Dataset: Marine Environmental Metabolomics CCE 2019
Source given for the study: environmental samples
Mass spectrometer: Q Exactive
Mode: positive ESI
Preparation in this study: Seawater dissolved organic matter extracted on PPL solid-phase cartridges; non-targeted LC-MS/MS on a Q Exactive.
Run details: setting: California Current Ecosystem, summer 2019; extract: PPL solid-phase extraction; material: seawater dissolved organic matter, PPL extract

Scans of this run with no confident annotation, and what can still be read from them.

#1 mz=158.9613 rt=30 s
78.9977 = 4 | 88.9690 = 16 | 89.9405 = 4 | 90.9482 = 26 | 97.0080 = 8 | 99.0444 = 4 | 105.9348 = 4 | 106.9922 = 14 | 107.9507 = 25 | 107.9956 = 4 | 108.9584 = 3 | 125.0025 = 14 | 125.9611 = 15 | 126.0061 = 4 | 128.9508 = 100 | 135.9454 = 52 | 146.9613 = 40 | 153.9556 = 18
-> Likely inorganic or metal-containing ion. Estimated probability 0.80.

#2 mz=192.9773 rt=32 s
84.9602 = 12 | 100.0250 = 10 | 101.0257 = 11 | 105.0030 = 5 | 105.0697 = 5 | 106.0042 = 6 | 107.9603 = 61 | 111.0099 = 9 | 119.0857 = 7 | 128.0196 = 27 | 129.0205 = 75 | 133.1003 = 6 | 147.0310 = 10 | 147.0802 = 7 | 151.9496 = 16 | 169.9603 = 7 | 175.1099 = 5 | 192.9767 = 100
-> Reads as calcium adduct ion (CaC3H4N3O3Na+). A better scan would help confirm this. Estimated probability 0.74.

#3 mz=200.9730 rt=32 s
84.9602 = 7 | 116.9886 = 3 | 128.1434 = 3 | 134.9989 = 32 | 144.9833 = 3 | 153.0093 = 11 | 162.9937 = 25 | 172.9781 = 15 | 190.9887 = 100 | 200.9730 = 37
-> Reads as calcium adduct ion (CaC8H3NO3+). Estimated probability 0.93.

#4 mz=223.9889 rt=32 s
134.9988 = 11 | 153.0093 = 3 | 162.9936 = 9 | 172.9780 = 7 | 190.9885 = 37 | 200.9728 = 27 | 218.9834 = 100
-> Likely metal adduct ion. Estimated probability 0.58.

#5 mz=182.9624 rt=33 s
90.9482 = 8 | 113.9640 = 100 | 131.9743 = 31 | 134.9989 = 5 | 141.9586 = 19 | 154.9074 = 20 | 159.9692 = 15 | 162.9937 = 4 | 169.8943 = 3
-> Likely inorganic or metal-containing ion. Estimated probability 0.80.

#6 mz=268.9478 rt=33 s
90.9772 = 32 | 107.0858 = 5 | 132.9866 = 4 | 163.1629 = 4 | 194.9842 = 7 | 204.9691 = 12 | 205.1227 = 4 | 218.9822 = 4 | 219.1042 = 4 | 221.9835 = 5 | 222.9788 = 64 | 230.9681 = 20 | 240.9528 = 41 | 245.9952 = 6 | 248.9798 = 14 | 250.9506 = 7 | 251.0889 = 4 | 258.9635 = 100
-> Likely inorganic or metal-containing ion. Estimated probability 0.80.

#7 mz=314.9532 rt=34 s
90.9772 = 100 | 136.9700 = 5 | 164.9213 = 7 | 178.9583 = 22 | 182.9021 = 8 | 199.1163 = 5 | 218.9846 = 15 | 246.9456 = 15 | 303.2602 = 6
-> Likely inorganic or metal-containing ion. Estimated probability 0.80.

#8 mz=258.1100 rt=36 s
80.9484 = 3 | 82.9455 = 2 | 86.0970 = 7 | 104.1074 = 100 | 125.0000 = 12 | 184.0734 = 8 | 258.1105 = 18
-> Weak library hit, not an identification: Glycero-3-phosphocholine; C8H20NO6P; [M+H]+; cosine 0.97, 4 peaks. Tentative formulas, best first: C8H21NO6P+ (score 0.69, explains 86%); C10H21KNO4+ (score 0.09, explains 86%). Assuming C8H21NO6P+: assigned ions: 184.0734 C5H15NO4P+, 125.0000 C2H6O4P+, 104.1074 C5H14NO+, 86.0970 C5H12N+.
